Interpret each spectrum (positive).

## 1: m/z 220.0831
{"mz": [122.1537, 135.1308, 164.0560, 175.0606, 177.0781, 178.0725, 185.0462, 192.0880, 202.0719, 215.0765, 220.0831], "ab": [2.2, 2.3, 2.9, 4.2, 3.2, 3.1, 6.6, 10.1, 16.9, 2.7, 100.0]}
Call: [M+H]+ of C9H9N5O2; a weak lead is 2-amino-6-propanoyl-3H-pteridin-4-one, CCC(=O)c1cnc2nc(N)[nH]c(=O)c2n1 or something close to it. Eluted at 105 s.
Peak assignments: 164.0560 = C6H6N5O+ loss of C3H4O | 175.0606 = C8H7N4O+ loss of CH3NO | 178.0725 = C7H8N5O+ loss of C2H2O | 185.0462 = C9H5N4O+ loss of H2O + NH3 | 192.0880 = C8H10N5O+ loss of CO | 202.0719 = C9H8N5O+ loss of H2O | 220.0831 = precursor
Chance of each structure for C9H9N5O2 [M+H]+: 2-amino-6-propanoyl-3H-pteridin-4-one, CCC(=O)c1cnc2nc(N)[nH]c(=O)c2n1 45% | Nc1nc2n[nH]c(CC#CCO)c2c(=O)[nH]1 7% | other 48%

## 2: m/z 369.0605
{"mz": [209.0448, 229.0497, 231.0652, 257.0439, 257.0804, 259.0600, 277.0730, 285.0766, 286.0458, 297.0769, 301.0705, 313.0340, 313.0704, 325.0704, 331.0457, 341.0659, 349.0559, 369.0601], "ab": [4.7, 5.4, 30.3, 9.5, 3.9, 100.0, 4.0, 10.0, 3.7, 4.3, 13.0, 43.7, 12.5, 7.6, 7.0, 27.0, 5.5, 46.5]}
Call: The ion is C19H13O8+. Eluted at 263 s.

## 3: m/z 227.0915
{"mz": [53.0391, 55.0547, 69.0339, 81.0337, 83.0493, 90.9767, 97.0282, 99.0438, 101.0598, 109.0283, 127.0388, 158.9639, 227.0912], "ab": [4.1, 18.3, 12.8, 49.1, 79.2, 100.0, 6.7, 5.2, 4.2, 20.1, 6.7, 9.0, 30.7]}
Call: The ion is C11H15O5+. Eluted at 325 s.
Peak assignments: 53.0391 = C4H5+ | 55.0547 = C4H7+ | 69.0339 = C4H5O+ | 81.0337 = C5H5O+ | 83.0493 = C5H7O+ | 97.0282 = C5H5O2+ | 99.0438 = C5H7O2+ | 101.0598 = C5H9O2+ | 109.0283 = C6H5O2+ | 127.0388 = C6H7O3+ | 227.0912 = precursor

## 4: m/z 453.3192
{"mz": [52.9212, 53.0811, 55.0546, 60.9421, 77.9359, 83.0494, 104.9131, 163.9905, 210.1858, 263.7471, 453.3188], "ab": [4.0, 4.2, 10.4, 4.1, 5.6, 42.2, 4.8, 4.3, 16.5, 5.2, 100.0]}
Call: Fragments with one fitting formula: 83.0494 C5H7O+, 55.0546 C4H7+. Formula: undetermined. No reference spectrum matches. Eluted at 326 s.

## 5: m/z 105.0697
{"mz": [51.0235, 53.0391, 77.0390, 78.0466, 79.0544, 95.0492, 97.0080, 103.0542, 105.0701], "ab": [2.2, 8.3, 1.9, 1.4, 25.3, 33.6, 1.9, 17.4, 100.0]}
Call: The ion is C8H9+. Eluted at 335 s.

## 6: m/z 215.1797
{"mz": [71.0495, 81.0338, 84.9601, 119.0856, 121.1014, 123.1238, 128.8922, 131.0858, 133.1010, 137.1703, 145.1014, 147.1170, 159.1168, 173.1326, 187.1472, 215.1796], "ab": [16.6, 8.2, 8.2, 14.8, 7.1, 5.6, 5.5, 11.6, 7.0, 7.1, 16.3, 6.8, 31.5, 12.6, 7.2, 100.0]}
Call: Best ion formula, uncertain: C16H23+. Eluted at 357 s.
Peak assignments: 119.0856 = C9H11+ loss of C7H12 | 121.1014 = C9H13+ loss of C7H10 | 131.0858 = C10H11+ loss of C6H12 | 133.1010 = C10H13+ loss of C6H10 | 145.1014 = C11H13+ loss of C5H10 | 147.1170 = C11H15+ loss of C5H8 | 159.1168 = C12H15+ loss of C4H8 | 173.1326 = C13H17+ loss of C3H6 | 187.1472 = C14H19+ loss of C2H4 | 215.1796 = precursor

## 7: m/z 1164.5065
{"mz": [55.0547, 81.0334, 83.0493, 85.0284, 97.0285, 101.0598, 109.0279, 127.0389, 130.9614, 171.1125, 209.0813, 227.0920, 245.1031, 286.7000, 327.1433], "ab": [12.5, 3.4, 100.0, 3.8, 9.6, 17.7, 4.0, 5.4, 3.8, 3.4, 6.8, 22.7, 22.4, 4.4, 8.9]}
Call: Fragments with one fitting formula: 127.0389 C6H7O3+, 101.0598 C5H9O2+, 97.0285 C5H5O2+, 83.0493 C5H7O+, 55.0547 C4H7+. Formula: undetermined. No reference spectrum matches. Eluted at 359 s.

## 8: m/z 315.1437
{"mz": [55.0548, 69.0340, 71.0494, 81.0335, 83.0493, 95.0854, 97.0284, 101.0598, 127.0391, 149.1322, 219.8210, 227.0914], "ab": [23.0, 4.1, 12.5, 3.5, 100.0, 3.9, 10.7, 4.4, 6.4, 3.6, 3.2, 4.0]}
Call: Best ion formula, uncertain: C15H23O7+. Eluted at 359 s.
Peak assignments: 55.0548 = C4H7+ | 69.0340 = C4H5O+ | 71.0494 = C4H7O+ | 83.0493 = C5H7O+ | 97.0284 = C5H5O2+ | 101.0598 = C5H9O2+ | 127.0391 = C6H7O3+ | 227.0914 = C11H15O5+ loss of C4H8O2

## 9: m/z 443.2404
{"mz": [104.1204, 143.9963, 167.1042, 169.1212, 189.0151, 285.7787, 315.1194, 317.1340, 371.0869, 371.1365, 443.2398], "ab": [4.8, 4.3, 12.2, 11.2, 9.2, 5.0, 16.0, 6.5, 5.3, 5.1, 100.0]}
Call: The ion is C24H36NaO6+. A better scan would help confirm this. Eluted at 360 s.

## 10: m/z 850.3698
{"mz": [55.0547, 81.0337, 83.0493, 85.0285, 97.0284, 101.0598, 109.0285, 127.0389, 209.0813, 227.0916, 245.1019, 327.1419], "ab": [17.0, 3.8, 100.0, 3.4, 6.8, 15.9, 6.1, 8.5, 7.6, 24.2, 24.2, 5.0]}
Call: Fragments with one fitting formula: 127.0389 C6H7O3+, 109.0285 C6H5O2+, 101.0598 C5H9O2+, 97.0284 C5H5O2+, 83.0493 C5H7O+. Formula: undetermined. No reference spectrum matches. Eluted at 361 s.

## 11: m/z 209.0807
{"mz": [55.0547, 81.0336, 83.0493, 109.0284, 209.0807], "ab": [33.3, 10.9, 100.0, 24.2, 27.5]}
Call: Ion C11H13O4+, likely [M+H]+ of C11H12O4; structure open. Eluted at 362 s.
Peak assignments: 55.0547 = C4H7+ | 81.0336 = C5H5O+ | 83.0493 = C5H7O+ | 109.0284 = C6H5O2+ | 209.0807 = precursor

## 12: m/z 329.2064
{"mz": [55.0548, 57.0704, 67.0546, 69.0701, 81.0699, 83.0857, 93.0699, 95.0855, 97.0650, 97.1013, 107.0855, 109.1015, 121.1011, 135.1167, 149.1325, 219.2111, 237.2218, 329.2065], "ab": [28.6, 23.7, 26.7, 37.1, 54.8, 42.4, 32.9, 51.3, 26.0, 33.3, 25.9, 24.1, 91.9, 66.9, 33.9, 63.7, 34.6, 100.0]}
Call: Fragments with one fitting formula: 149.1325 C11H17+, 135.1167 C10H15+, 121.1011 C9H13+, 109.1015 C8H13+, 107.0855 C8H11+, 97.1013 C7H13+, 97.0650 C6H9O+, 95.0855 C7H11+, 93.0699 C7H9+, 83.0857 C6H11+, 81.0699 C6H9+, 69.0701 C5H9+, 67.0546 C5H7+. Formula: undetermined. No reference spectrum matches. Eluted at 371 s.

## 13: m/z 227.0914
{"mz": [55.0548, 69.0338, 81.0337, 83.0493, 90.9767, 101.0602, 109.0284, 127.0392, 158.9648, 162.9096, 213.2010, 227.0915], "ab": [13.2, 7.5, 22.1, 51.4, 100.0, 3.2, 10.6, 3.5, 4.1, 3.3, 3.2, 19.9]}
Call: The ion is C11H15O5+. Eluted at 375 s.

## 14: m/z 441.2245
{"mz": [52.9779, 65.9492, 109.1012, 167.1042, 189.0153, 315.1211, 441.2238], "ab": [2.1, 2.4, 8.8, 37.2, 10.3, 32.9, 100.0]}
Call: Ion C24H34NaO6+, likely [M+Na]+ of C24H34O6; structure open. Eluted at 376 s.
Peak assignments: 109.1012 = C8H13+ | 167.1042 = C8H16NaO2+ | 189.0153 = C8H6NaO4+ | 315.1211 = C16H20NaO5+ | 441.2238 = precursor
Chance of each structure for C24H34O6 [M+Na]+: bis(2-ethyl-5-oxohexyl) benzene-1,2-dicarboxylate, CCC(CCC(C)=O)COC(=O)c1ccccc1C(=O)OCC(CC)CCC(C)=O 46% | dioctanoyl benzene-1,2-dicarboxylate, CCCCCCCC(=O)OC(=O)c1ccccc1C(=O)OC(=O)CCCCCCC 5% | bis(2-ethylhexanoyl) benzene-1,2-dicarboxylate, CCCCC(CC)C(=O)OC(=O)c1ccccc1C(=O)OC(=O)C(CC)CCCC 4% | other 45%

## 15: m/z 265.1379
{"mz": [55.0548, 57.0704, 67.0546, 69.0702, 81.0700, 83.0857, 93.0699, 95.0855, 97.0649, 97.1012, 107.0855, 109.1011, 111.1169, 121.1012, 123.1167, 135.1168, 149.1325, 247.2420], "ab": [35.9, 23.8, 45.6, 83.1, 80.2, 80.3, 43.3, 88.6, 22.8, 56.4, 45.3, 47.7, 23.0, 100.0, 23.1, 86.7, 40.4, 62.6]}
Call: Fragments with one fitting formula: 149.1325 C11H17+, 135.1168 C10H15+, 123.1167 C9H15+, 121.1012 C9H13+, 111.1169 C8H15+, 109.1011 C8H13+, 107.0855 C8H11+, 97.1012 C7H13+, 97.0649 C6H9O+, 95.0855 C7H11+, 93.0699 C7H9+, 83.0857 C6H11+, 81.0700 C6H9+, 69.0702 C5H9+, 67.0546 C5H7+. Formula: undetermined. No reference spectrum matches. Eluted at 377 s.

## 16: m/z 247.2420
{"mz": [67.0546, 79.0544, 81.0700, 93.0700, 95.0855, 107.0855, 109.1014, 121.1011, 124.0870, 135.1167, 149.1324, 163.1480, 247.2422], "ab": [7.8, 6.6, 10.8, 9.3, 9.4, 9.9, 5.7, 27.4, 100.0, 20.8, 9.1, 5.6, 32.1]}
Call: The ion is C18H31+. Some main peaks are unassigned, so the spectrum may be mixed. Eluted at 378 s.

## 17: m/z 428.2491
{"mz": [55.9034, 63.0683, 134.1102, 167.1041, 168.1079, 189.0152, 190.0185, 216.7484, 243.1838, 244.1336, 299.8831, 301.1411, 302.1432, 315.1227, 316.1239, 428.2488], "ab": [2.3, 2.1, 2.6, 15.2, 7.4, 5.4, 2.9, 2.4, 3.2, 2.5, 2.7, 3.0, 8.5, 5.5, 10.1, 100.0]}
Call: The ion is C24H36NaO5+. What was isolated is the M+1 isotope of that ion. Eluted at 464 s.

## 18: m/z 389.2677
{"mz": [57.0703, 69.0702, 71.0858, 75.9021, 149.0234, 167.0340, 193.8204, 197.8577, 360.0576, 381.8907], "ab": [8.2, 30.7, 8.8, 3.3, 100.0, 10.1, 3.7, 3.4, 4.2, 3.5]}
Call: Ion C24H37O4+, likely [M+H]+ of C24H36O4; structure open. Eluted at 471 s.
Peak assignments: 57.0703 = C4H9+ | 69.0702 = C5H9+ | 71.0858 = C5H11+ | 149.0234 = C8H5O3+ | 167.0340 = C8H7O4+
Chance of each structure for C24H36O4 [M+H]+: 2-O-(2-cyclohexylethyl) 1-O-octyl benzene-1,2-dicarboxylate, CCCCCCCCOC(=O)c1ccccc1C(=O)OCCC1CCCCC1 14% | CCCCC(CC)COC(=O)c1ccccc1C(=O)OCCC1CCCCC1 14% | 2-O-(2-ethylcyclohexyl) 1-O-octyl benzene-1,2-dicarboxylate, CCCCCCCCOC(=O)c1ccccc1C(=O)OC1CCCCC1CC 5% | other 67%

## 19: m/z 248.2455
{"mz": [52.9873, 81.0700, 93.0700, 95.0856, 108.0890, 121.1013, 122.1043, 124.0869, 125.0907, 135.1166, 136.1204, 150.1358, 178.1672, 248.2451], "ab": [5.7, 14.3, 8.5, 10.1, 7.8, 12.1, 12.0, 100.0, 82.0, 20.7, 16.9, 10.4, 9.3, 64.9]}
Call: Best ion formula, uncertain: C18H31+. What was isolated is the M+1 isotope of that ion. Eluted at 472 s.

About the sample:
Source given for the study: environmental samples
MS platform: Q Exactive
Method: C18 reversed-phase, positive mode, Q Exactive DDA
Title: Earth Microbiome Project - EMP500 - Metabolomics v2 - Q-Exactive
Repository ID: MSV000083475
